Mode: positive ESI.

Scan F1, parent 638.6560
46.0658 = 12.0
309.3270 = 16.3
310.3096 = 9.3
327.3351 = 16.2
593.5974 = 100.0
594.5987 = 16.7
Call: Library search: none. Candidate ion formulas, none certain: C45H84N+ 0.23. Precursor loses C2H7N to 593.5974. Fragments with one fitting formula: 46.0658 C2H8N+.

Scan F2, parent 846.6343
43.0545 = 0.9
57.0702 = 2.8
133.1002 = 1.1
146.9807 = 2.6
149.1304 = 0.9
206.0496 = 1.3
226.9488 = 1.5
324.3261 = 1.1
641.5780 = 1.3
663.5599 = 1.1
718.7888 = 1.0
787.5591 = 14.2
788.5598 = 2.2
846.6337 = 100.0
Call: C48H90NNaO7P+; most likely C48H90NO7P as [M+Na]+. No structure assigned. (p = 0.90).
Peaks: 846.6337: C48H90NNaO7P+ precursor; 787.5591: C45H81NaO7P+ (loss of C3H9N); 324.3261: C21H42NO+; 146.9807: C2H5NaO4P+; 133.1002: C10H13+; 57.0702: C4H9+; 43.0545: C3H7+

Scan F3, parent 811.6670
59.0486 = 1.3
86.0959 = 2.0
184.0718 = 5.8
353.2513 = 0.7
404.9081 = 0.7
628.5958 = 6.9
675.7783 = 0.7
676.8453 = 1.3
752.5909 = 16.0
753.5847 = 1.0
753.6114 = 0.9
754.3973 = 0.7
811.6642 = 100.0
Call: Likely the lipid SM 40:0;O2 (C45H93N2O6P, [M+Na]+). (p = 0.72).
Peaks: 811.6642: C45H93N2NaO6P+ precursor; 753.6114: C43H87NaO6P+ (loss of C2H6N2); 753.5847: C41H83N2NaO6P+ (loss of C4H10); 752.5909: C42H84NNaO6P+ (loss of C3H9N); 86.0959: C5H12N+; 59.0486: C3H7O+

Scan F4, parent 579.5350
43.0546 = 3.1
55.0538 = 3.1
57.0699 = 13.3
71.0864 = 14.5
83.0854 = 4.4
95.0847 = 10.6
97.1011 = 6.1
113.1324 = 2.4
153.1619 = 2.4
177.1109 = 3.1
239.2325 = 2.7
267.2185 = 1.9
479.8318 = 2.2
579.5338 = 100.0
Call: Tentative composition C37H71O4+. (p = 0.57).
Peaks: 579.5338: C37H71O4+ precursor; 113.1324: C8H17+; 97.1011: C7H13+; 95.0847: C7H11+; 83.0854: C6H11+; 71.0864: C5H11+; 57.0699: C4H9+; 55.0538: C4H7+; 43.0546: C3H7+

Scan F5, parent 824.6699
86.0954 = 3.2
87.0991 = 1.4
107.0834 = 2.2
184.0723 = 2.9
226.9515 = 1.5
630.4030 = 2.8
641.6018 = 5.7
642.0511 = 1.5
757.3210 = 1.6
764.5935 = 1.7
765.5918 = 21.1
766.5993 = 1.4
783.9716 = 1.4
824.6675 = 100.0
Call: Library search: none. No confident formula. Precursor loses C3H9N to 765.5918. Fragments with one fitting formula: 86.0954 C5H12N+.

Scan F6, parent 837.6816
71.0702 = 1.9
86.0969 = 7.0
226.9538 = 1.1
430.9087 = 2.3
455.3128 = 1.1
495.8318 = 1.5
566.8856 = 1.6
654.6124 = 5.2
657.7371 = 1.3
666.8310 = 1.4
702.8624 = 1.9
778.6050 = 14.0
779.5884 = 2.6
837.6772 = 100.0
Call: C47H95N2NaO6P+; most likely C47H95N2O6P as [M+Na]+. No structure assigned. (p = 0.74).
Peaks: 837.6772: C47H95N2NaO6P+ precursor; 778.6050: C44H86NNaO6P+ (loss of C3H9N); 86.0969: C5H12N+

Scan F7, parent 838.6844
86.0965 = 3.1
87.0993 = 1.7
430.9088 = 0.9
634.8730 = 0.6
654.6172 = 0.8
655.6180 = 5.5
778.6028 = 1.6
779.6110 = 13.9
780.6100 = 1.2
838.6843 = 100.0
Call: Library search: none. No confident formula. Precursor loses C3H9N to 779.6110. Fragments with one fitting formula: 86.0965 C5H12N+. Often a marker: 86.0965 (leucine or isoleucine immonium); isomers are possible.

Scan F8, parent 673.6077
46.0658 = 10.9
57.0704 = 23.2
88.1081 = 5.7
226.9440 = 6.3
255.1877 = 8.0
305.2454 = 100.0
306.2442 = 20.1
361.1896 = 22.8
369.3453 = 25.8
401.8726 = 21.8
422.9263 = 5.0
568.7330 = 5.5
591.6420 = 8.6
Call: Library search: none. No confident formula. Fragments with one fitting formula: 57.0704 C4H9+, 46.0658 C2H8N+.

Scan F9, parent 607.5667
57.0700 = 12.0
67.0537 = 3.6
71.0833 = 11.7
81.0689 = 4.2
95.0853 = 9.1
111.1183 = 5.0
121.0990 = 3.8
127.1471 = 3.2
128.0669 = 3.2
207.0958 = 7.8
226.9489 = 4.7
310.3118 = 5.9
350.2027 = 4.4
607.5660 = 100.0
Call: C39H75O4+; most likely C39H76O5 as [M+H-H2O]+. No structure assigned.

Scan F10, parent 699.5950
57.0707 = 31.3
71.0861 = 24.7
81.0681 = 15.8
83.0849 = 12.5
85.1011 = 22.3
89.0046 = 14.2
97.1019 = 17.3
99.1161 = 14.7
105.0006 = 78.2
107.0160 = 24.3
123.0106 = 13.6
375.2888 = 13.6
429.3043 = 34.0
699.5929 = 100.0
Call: Tentative composition C42H83O5S+. (p = 0.72).
Peaks: 699.5929: C42H83O5S+ precursor; 429.3043: C24H45O4S+; 375.2888: C24H39O3+; 123.0106: C3H7O3S+; 107.0160: C3H7O2S+; 105.0006: C3H5O2S+; 99.1161: C7H15+; 97.1019: C7H13+; 89.0046: C3H5OS+; 85.1011: C6H13+; 83.0849: C6H11+; 71.0861: C5H11+; 57.0707: C4H9+
Structure candidates for C42H82O5S [M+H]+, most likely first: octadecyl 3-(3-octadecoxy-3-oxopropyl)sulfinylpropanoate, CCCCCCCCCCCCCCCCCCOC(=O)CCS(=O)CCC(=O)OCCCCCCCCCCCCCCCCCC 0.25; other 0.75

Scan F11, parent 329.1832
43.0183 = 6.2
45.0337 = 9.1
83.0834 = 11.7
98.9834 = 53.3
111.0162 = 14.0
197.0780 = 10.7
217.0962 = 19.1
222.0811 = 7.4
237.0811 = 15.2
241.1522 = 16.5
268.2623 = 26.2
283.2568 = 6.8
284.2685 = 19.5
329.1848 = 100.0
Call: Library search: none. No confident formula. Fragments with one fitting formula: 45.0337 C2H5O+, 43.0183 C2H3O+.

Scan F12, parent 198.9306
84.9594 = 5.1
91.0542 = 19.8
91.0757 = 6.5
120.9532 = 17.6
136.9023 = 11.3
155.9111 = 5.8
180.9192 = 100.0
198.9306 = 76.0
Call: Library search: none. No confident formula. Precursor loses H2O to 180.9192.

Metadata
Source: Homo sapiens
MS platform: 6545 Q-TOF LC/MS
Project: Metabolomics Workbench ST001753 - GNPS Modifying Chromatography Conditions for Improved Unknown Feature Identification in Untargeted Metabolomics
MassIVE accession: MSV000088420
